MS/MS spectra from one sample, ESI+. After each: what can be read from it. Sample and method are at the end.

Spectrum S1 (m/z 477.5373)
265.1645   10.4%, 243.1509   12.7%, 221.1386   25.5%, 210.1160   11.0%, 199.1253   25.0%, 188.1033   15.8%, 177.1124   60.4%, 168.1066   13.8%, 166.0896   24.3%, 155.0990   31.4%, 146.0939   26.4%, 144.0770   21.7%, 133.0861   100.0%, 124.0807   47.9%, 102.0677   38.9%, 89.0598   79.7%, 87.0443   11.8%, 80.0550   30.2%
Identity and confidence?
Fragments with one fitting formula: 89.0598 C4H9O2+, 87.0443 C4H7O2+. Formula: undetermined. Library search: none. RT 14.7 min.

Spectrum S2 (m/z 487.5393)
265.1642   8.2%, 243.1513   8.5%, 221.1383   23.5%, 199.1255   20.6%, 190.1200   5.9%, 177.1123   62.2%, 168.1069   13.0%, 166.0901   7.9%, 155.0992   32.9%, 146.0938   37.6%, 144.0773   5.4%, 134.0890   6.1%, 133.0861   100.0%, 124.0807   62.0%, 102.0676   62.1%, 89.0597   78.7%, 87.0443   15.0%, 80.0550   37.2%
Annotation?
Fragments with one fitting formula: 89.0597 C4H9O2+, 87.0443 C4H7O2+. Formula: undetermined. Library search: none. RT 14.7 min.

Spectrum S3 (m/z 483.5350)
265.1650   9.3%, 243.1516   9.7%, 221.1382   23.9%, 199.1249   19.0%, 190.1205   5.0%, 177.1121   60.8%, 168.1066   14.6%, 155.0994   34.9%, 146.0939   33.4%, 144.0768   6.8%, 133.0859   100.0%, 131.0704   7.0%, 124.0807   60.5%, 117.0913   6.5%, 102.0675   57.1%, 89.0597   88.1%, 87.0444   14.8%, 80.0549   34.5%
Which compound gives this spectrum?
Fragments with one fitting formula: 89.0597 C4H9O2+, 87.0444 C4H7O2+. Formula: undetermined. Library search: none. RT 14.7 min.

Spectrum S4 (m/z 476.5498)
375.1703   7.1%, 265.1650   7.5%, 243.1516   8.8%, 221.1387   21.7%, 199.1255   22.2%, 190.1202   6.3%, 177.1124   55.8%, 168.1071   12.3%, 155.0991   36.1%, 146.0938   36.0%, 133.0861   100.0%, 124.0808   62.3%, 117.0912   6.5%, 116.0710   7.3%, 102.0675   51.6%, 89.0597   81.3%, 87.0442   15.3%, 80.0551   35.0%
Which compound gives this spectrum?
Fragments with one fitting formula: 116.0710 C5H10NO2+, 89.0597 C4H9O2+, 87.0442 C4H7O2+. Formula: undetermined. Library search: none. RT 14.7 min.

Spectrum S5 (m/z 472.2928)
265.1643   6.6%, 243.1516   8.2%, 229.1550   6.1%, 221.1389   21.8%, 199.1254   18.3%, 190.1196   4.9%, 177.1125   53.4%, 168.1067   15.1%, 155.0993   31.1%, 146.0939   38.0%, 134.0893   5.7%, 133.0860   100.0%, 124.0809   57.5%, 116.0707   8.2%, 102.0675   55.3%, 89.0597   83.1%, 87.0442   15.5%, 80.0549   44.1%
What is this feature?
Fragments with one fitting formula: 116.0707 C5H10NO2+, 89.0597 C4H9O2+, 87.0442 C4H7O2+. Formula: undetermined. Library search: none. RT 14.7 min.

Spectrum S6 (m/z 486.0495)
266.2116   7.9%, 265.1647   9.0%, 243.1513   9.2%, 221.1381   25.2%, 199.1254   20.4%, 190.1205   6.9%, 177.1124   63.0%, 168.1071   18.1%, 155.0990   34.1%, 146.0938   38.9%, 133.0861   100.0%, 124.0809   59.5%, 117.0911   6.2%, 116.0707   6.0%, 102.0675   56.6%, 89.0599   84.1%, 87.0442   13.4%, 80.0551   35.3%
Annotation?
Fragments with one fitting formula: 116.0707 C5H10NO2+, 89.0599 C4H9O2+, 87.0442 C4H7O2+. Formula: undetermined. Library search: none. RT 14.7 min.

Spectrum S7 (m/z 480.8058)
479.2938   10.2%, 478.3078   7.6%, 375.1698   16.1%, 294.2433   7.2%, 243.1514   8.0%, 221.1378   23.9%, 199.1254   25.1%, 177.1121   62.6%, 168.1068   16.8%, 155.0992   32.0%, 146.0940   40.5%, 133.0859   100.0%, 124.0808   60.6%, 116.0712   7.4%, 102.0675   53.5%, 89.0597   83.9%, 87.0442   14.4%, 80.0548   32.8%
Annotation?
Fragments with one fitting formula: 116.0712 C5H10NO2+, 89.0597 C4H9O2+, 87.0442 C4H7O2+. Formula: undetermined. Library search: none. RT 14.7 min.

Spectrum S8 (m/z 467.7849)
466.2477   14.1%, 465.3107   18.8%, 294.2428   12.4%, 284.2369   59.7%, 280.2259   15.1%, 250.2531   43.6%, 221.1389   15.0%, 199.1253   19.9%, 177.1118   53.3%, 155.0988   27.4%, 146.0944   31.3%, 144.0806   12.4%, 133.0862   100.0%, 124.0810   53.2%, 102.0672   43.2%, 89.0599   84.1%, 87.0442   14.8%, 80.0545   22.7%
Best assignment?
Fragments with one fitting formula: 89.0599 C4H9O2+, 87.0442 C4H7O2+. Formula: undetermined. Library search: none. RT 14.7 min.

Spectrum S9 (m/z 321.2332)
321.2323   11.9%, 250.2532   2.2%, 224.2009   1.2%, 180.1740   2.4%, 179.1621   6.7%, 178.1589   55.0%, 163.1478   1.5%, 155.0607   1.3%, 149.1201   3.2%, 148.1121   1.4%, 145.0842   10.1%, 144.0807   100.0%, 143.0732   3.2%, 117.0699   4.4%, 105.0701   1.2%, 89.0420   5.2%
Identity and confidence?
Best ion formula, uncertain: C22H29N2+. Confidence 0.80. RT 14.7 min.
Fragment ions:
  117.0699 C9H9+
  178.1589 C12H20N+
  321.2323 precursor

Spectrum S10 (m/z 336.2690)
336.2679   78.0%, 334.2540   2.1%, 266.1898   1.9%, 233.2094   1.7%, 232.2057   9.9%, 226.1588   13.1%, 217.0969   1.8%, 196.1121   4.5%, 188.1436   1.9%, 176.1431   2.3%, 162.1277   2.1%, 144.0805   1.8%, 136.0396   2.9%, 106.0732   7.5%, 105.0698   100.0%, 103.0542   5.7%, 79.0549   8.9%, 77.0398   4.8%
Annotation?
C24H34N+; most likely C24H33N as [M+H]+. No structure assigned. Confidence 0.75. RT 14.7 min.
Fragment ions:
  77.0398 C6H5+
  79.0549 C6H7+
  103.0542 C8H7+
  105.0698 C8H9+
  196.1121 C14H14N+
  226.1588 C16H20N+
  232.2057 C16H26N+
  336.2679 precursor

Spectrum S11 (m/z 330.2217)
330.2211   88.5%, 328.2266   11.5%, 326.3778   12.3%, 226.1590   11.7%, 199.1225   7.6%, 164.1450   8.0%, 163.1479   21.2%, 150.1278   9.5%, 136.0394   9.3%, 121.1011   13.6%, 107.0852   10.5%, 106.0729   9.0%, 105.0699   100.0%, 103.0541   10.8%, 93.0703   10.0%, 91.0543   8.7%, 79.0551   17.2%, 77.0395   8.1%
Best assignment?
Fragments with one fitting formula: 150.1278 C10H16N+, 105.0699 C8H9+, 93.0703 C7H9+, 91.0543 C7H7+, 79.0551 C6H7+. Formula candidates: C24H28N+, score 0.43. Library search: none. RT 14.8 min.

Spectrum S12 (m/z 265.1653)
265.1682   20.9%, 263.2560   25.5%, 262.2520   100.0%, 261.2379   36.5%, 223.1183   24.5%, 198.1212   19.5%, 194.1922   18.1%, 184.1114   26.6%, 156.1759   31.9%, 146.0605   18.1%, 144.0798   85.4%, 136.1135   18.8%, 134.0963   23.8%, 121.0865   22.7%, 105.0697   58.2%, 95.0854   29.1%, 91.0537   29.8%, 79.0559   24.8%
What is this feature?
Mass differences fit C3H6 to 223.1183. Fragments with one fitting formula: 136.1135 C9H14N+. Formula: undetermined. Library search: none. RT 14.8 min.

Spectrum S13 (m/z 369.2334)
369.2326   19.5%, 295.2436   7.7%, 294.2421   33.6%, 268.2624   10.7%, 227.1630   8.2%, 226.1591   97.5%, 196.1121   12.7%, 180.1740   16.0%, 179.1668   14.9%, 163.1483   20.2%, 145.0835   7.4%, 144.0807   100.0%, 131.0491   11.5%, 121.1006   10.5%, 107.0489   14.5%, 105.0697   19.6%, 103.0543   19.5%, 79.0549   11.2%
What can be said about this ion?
Fragments with one fitting formula: 163.1483 C12H19+, 103.0543 C8H7+, 79.0549 C6H7+. Formula: undetermined. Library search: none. RT 14.8 min.

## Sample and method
Source: Xenorhabdus eapokensis
Mass spectrometer: impact
Run details: material: bacterial culture extract; method: UPLC-ESI-qTOF Impact II, positive mode; extract: n-butanol extract of XAD-16 resin
Study: Xenorhabdus eapokensis
Repository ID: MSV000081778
